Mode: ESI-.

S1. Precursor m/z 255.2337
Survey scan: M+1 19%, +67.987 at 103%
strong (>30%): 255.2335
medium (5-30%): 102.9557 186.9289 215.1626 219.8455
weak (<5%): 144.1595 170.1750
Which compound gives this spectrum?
Tentative composition C16H31O2-. A better scan would help confirm this. tR 17.7 min. CE 25.

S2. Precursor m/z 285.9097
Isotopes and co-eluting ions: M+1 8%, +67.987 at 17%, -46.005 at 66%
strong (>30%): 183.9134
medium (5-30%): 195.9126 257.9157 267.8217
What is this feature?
Reads as inorganic or metal-containing ion. tR 17.7 min. CE 25.

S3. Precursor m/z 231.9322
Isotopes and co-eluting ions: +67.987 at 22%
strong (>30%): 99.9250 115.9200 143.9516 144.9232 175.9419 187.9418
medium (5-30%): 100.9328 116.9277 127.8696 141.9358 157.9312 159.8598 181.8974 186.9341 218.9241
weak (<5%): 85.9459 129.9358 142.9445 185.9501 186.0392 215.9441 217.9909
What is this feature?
Reads as inorganic or metal-containing ion. tR 17.8 min. CE 25.

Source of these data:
Sample origin: Homo sapiens
Acquired on: ABI Sciex 6600 TripleTOF
Study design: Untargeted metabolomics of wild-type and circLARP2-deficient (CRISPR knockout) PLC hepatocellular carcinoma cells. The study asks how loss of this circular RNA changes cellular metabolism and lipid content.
Preparation in this study: Cells washed with PBS, extracted with cold methanol/acetonitrile (1:1), dried, redissolved in acetonitrile/water; HILIC (BEH Amide) with ammonium acetate/hydroxide and acetonitrile gradient; AB Sciex 6600 TripleTOF, positive and negative modes.
Genotype: wild type
Material: Cultured cells
Strain: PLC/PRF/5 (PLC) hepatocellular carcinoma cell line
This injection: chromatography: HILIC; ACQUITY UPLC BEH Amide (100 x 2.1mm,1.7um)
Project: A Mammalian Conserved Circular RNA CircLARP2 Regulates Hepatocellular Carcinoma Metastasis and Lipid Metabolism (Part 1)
